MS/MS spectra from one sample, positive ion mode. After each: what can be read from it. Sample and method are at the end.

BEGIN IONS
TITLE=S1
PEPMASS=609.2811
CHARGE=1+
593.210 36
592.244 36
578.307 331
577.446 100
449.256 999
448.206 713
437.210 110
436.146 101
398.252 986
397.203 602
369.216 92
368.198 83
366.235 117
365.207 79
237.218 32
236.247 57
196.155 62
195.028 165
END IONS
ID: [M+H]+ of C33H40N2O9; best candidate, uncertain: Reserpine, COC(=O)C1C2CC3c4[nH]c5cc(OC)ccc5c4CCN3CC2CC(OC(=O)c2cc(OC)c(OC)c(OC)c2)C1OC. This scan alone may not settle the call. Elutes at 49.3 min. CE 35.
Chance of each structure for C33H40N2O9 [M+H]+: Reserpine, COC(=O)C1C2CC3c4[nH]c5cc(OC)ccc5c4CCN3CC2CC(OC(=O)c2cc(OC)c(OC)c(OC)c2)C1OC (52%); Methoserpidine, COC(=O)C1C2CC3c4[nH]c5ccc(OC)cc5c4CCN3CC2CC(OC(=O)c2cc(OC)c(OC)c(OC)c2)C1OC (9%); other (39%)
Assigned peaks: 195.028 C9H7O5+; 365.207 C19H29N2O5+; 369.216 C22H29N2O3+; 397.203 C24H29O5+

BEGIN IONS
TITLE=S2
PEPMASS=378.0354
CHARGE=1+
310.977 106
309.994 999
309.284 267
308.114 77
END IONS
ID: Likely inorganic or metal-containing ion. This scan alone may not settle the call. Elutes at 49.3 min. CE 35.

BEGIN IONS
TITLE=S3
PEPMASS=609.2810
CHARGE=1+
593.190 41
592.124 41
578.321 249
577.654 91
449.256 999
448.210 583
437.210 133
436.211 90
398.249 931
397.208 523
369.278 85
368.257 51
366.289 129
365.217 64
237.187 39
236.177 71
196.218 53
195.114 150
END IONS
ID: [M+H]+ of C33H40N2O9; best candidate, uncertain: Reserpine, COC(=O)C1C2CC3c4[nH]c5cc(OC)ccc5c4CCN3CC2CC(OC(=O)c2cc(OC)c(OC)c(OC)c2)C1OC. This scan alone may not settle the call. Elutes at 49.3 min. CE 35.
Chance of each structure for C33H40N2O9 [M+H]+: Reserpine, COC(=O)C1C2CC3c4[nH]c5cc(OC)ccc5c4CCN3CC2CC(OC(=O)c2cc(OC)c(OC)c(OC)c2)C1OC (53%); Methoserpidine, COC(=O)C1C2CC3c4[nH]c5ccc(OC)cc5c4CCN3CC2CC(OC(=O)c2cc(OC)c(OC)c(OC)c2)C1OC (21%); other (26%)
Assigned peaks: 195.114 C10H15N2O2+; 365.217 C17H33O8+; 368.257 C24H34NO2+; 398.249 C28H32NO+; 436.211 C26H30NO5+; 448.210 C27H30NO5+

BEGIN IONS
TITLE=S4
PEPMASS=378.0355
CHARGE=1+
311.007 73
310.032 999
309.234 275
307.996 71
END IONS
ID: Likely inorganic or metal-containing ion. This scan alone may not settle the call. Elutes at 49.3 min. CE 35.

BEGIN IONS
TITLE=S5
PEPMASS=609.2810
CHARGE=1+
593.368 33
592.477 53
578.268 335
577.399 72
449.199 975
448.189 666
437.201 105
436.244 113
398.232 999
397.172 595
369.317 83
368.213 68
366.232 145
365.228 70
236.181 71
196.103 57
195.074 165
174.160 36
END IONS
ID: [M+H]+ of C33H40N2O9; best candidate, uncertain: Reserpine, COC(=O)C1C2CC3c4[nH]c5cc(OC)ccc5c4CCN3CC2CC(OC(=O)c2cc(OC)c(OC)c(OC)c2)C1OC. This scan alone may not settle the call. Elutes at 49.4 min. CE 35.
Chance of each structure for C33H40N2O9 [M+H]+: Reserpine, COC(=O)C1C2CC3c4[nH]c5cc(OC)ccc5c4CCN3CC2CC(OC(=O)c2cc(OC)c(OC)c(OC)c2)C1OC (53%); Methoserpidine, COC(=O)C1C2CC3c4[nH]c5ccc(OC)cc5c4CCN3CC2CC(OC(=O)c2cc(OC)c(OC)c(OC)c2)C1OC (21%); other (26%)
Assigned peaks: 398.232 C24H32NO4+; 448.189 C30H26NO3+

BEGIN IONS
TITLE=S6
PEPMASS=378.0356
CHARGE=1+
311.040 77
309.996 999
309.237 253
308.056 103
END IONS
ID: Likely inorganic or metal-containing ion. This scan alone may not settle the call. Elutes at 49.4 min. CE 35.

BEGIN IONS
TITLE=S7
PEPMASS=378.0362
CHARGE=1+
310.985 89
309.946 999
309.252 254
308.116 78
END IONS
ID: Likely inorganic or metal-containing ion. This scan alone may not settle the call. Elutes at 49.4 min. CE 35.

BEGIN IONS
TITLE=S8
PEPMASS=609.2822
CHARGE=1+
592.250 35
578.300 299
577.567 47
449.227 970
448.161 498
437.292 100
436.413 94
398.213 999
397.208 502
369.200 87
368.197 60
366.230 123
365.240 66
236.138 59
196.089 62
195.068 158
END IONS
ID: [M+H]+ of C33H40N2O9; best candidate, uncertain: Reserpine, COC(=O)C1C2CC3c4[nH]c5cc(OC)ccc5c4CCN3CC2CC(OC(=O)c2cc(OC)c(OC)c(OC)c2)C1OC. Elutes at 49.4 min. CE 35.
Chance of each structure for C33H40N2O9 [M+H]+: Reserpine, COC(=O)C1C2CC3c4[nH]c5cc(OC)ccc5c4CCN3CC2CC(OC(=O)c2cc(OC)c(OC)c(OC)c2)C1OC (59%); other (41%)
Assigned peaks: 398.213 C27H28NO2+; 448.161 C22H26NO9+; 449.227 C23H33N2O7+

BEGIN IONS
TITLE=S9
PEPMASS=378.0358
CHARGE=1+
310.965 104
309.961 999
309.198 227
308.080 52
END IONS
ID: Likely inorganic or metal-containing ion. Elutes at 49.4 min. CE 35.

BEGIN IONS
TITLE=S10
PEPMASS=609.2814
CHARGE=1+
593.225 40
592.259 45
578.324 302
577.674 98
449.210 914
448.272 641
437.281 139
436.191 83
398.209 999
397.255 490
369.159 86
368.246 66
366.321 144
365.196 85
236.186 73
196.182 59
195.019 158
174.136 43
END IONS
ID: [M+H]+ of C33H40N2O9; best candidate, uncertain: Reserpine, COC(=O)C1C2CC3c4[nH]c5cc(OC)ccc5c4CCN3CC2CC(OC(=O)c2cc(OC)c(OC)c(OC)c2)C1OC. This scan alone may not settle the call. Elutes at 49.4 min. CE 35.
Chance of each structure for C33H40N2O9 [M+H]+: Reserpine, COC(=O)C1C2CC3c4[nH]c5cc(OC)ccc5c4CCN3CC2CC(OC(=O)c2cc(OC)c(OC)c(OC)c2)C1OC (58%); Methoserpidine, COC(=O)C1C2CC3c4[nH]c5ccc(OC)cc5c4CCN3CC2CC(OC(=O)c2cc(OC)c(OC)c(OC)c2)C1OC (11%); other (31%)
Assigned peaks: 236.186 C11H26NO4+; 365.196 C20H29O6+; 369.159 C24H21N2O2+; 398.209 C27H28NO2+; 592.259 C33H38NO9+ loss of NH3

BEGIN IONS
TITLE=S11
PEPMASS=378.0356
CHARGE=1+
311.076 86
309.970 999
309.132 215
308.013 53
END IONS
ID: Likely inorganic or metal-containing ion. This scan alone may not settle the call. Elutes at 49.5 min. CE 35.

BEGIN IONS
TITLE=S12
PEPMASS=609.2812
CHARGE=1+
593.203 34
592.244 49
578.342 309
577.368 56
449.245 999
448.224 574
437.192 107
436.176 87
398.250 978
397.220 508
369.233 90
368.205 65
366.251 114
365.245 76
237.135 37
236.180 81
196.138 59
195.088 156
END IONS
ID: [M+H]+ of C33H40N2O9; best candidate, uncertain: Reserpine, COC(=O)C1C2CC3c4[nH]c5cc(OC)ccc5c4CCN3CC2CC(OC(=O)c2cc(OC)c(OC)c(OC)c2)C1OC. This scan alone may not settle the call. Elutes at 49.5 min. CE 35.
Chance of each structure for C33H40N2O9 [M+H]+: Reserpine, COC(=O)C1C2CC3c4[nH]c5cc(OC)ccc5c4CCN3CC2CC(OC(=O)c2cc(OC)c(OC)c(OC)c2)C1OC (53%); Methoserpidine, COC(=O)C1C2CC3c4[nH]c5ccc(OC)cc5c4CCN3CC2CC(OC(=O)c2cc(OC)c(OC)c(OC)c2)C1OC (21%); other (26%)
Assigned peaks: 368.205 C19H30NO6+; 369.233 C26H29N2+; 436.176 C25H26NO6+

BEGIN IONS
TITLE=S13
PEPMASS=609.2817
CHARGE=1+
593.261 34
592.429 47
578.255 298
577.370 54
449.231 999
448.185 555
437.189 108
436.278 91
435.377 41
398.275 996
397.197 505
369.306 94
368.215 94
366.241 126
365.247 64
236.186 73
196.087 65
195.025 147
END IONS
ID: [M+H]+ of C33H40N2O9; best candidate, uncertain: Reserpine, COC(=O)C1C2CC3c4[nH]c5cc(OC)ccc5c4CCN3CC2CC(OC(=O)c2cc(OC)c(OC)c(OC)c2)C1OC. This scan alone may not settle the call. Elutes at 49.5 min. CE 35.
Chance of each structure for C33H40N2O9 [M+H]+: Reserpine, COC(=O)C1C2CC3c4[nH]c5cc(OC)ccc5c4CCN3CC2CC(OC(=O)c2cc(OC)c(OC)c(OC)c2)C1OC (53%); Methoserpidine, COC(=O)C1C2CC3c4[nH]c5ccc(OC)cc5c4CCN3CC2CC(OC(=O)c2cc(OC)c(OC)c(OC)c2)C1OC (21%); other (26%)
Assigned peaks: 195.025 C4H7N2O7+; 236.186 C11H26NO4+; 366.241 C24H32NO2+; 437.189 C21H29N2O8+

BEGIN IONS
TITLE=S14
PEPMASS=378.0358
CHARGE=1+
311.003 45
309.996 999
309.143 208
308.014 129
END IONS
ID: Likely inorganic or metal-containing ion. This scan alone may not settle the call. Elutes at 49.5 min. CE 35.

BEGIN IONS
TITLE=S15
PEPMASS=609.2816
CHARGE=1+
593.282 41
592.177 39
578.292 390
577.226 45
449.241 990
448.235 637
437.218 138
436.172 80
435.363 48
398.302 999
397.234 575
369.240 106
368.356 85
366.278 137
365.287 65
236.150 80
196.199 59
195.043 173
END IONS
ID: Tentative composition C33H41N2O9+. This scan alone may not settle the call. Elutes at 49.5 min. CE 35.
Assigned peaks: 195.043 C13H7O2+; 236.150 C10H22NO5+; 365.287 C26H37O+; 366.278 C25H36NO+; 437.218 C23H33O8+; 448.235 C24H34NO7+; 449.241 C27H33N2O4+

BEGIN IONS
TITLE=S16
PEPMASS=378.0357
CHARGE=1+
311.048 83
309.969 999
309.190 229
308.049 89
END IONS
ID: Likely inorganic or metal-containing ion. This scan alone may not settle the call. Elutes at 49.6 min. CE 35.

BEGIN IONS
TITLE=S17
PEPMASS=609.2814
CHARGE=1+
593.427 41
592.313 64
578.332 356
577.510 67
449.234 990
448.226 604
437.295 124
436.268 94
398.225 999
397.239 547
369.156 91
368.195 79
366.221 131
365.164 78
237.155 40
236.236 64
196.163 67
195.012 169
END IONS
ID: [M+H]+ of C33H40N2O9; best candidate, uncertain: Reserpine, COC(=O)C1C2CC3c4[nH]c5cc(OC)ccc5c4CCN3CC2CC(OC(=O)c2cc(OC)c(OC)c(OC)c2)C1OC. This scan alone may not settle the call. Elutes at 49.6 min. CE 35.
Chance of each structure for C33H40N2O9 [M+H]+: Reserpine, COC(=O)C1C2CC3c4[nH]c5cc(OC)ccc5c4CCN3CC2CC(OC(=O)c2cc(OC)c(OC)c(OC)c2)C1OC (53%); Methoserpidine, COC(=O)C1C2CC3c4[nH]c5ccc(OC)cc5c4CCN3CC2CC(OC(=O)c2cc(OC)c(OC)c(OC)c2)C1OC (21%); other (26%)
Assigned peaks: 195.012 C5H7O8+; 236.236 C16H30N+; 366.221 C27H28N+; 369.156 C18H25O8+; 397.239 C25H33O4+; 448.226 C31H30NO2+; 449.234 C28H33O5+

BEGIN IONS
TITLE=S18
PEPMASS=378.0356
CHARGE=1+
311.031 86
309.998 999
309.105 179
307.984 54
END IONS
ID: Likely inorganic or metal-containing ion. This scan alone may not settle the call. Elutes at 49.6 min. CE 35.

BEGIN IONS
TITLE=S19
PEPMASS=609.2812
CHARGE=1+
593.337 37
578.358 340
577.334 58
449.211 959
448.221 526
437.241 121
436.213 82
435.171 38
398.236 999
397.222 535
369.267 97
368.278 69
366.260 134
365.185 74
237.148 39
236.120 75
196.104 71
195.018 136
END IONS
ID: Tentative composition C33H41N2O9+. This scan alone may not settle the call. Elutes at 49.6 min. CE 35.
Assigned peaks: 365.185 C22H25N2O3+; 436.213 C26H30NO5+

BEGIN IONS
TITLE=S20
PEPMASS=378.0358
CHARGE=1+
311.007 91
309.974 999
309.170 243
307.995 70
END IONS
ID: Likely inorganic or metal-containing ion. This scan alone may not settle the call. Elutes at 49.6 min. CE 35.

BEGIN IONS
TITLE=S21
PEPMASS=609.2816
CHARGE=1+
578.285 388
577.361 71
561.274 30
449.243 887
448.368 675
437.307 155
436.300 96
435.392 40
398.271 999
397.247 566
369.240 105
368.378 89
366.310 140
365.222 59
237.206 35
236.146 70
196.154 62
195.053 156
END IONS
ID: [M+H]+ of C33H40N2O9; best candidate, uncertain: Reserpine, COC(=O)C1C2CC3c4[nH]c5cc(OC)ccc5c4CCN3CC2CC(OC(=O)c2cc(OC)c(OC)c(OC)c2)C1OC. This scan alone may not settle the call. Elutes at 49.6 min. CE 35.
Chance of each structure for C33H40N2O9 [M+H]+: Reserpine, COC(=O)C1C2CC3c4[nH]c5cc(OC)ccc5c4CCN3CC2CC(OC(=O)c2cc(OC)c(OC)c(OC)c2)C1OC (52%); Methoserpidine, COC(=O)C1C2CC3c4[nH]c5ccc(OC)cc5c4CCN3CC2CC(OC(=O)c2cc(OC)c(OC)c(OC)c2)C1OC (10%); other (38%)
Assigned peaks: 365.222 C23H29N2O2+; 398.271 C25H36NO3+

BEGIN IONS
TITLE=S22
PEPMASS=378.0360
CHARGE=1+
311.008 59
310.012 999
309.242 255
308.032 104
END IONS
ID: Likely inorganic or metal-containing ion. This scan alone may not settle the call. Elutes at 49.7 min. CE 35.

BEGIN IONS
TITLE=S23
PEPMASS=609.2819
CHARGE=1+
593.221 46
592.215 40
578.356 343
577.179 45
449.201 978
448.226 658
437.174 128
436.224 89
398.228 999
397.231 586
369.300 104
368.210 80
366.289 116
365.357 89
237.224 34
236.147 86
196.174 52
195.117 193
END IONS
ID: [M+H]+ of C33H40N2O9; best candidate, uncertain: Reserpine, COC(=O)C1C2CC3c4[nH]c5cc(OC)ccc5c4CCN3CC2CC(OC(=O)c2cc(OC)c(OC)c(OC)c2)C1OC. This scan alone may not settle the call. Elutes at 49.7 min. CE 35.
Chance of each structure for C33H40N2O9 [M+H]+: Reserpine, COC(=O)C1C2CC3c4[nH]c5cc(OC)ccc5c4CCN3CC2CC(OC(=O)c2cc(OC)c(OC)c(OC)c2)C1OC (52%); Methoserpidine, COC(=O)C1C2CC3c4[nH]c5ccc(OC)cc5c4CCN3CC2CC(OC(=O)c2cc(OC)c(OC)c(OC)c2)C1OC (14%); other (34%)
Assigned peaks: 195.117 C15H15+; 236.147 C10H22NO5+; 437.174 C24H25N2O6+; 448.226 C31H30NO2+

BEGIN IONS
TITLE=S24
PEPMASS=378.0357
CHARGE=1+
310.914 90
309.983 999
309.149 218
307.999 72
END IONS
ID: Likely inorganic or metal-containing ion. Elutes at 49.7 min. CE 35.

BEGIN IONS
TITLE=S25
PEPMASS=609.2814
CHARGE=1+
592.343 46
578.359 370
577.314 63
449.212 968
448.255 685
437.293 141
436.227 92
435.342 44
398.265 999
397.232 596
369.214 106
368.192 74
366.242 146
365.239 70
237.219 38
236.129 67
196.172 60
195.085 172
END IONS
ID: Tentative composition C33H41N2O9+. This scan alone may not settle the call. Elutes at 49.7 min. CE 35.
Assigned peaks: 195.085 C7H15O6+; 236.129 C13H18NO3+; 366.242 C24H32NO2+; 368.192 C15H30NO9+; 397.232 C20H33N2O6+; 436.227 C30H30NO2+; 449.212 C31H29O3+

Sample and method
Listed for the study as a whole: Jatropha curcas, blank sample
Acquired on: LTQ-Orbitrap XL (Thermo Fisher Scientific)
Run details: organism: Jatropha curcas; isolate: KDRI2022_SE15_JC0004; dev stage: stage 4; tissue: fruit
Project: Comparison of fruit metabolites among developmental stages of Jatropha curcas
